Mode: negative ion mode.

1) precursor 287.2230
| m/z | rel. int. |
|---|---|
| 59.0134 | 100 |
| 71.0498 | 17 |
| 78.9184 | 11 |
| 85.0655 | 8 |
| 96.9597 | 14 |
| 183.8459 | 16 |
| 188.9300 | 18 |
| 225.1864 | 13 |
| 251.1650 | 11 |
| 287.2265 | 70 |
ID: Low-mass fragments fit 85.0655 C5H9O-, 71.0498 C4H7O-, 59.0134 C2H3O2-. Tentative formulas, best first: C16H31O4-, score 0.91. If right, neutral C16H32O4, [M-H]-. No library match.
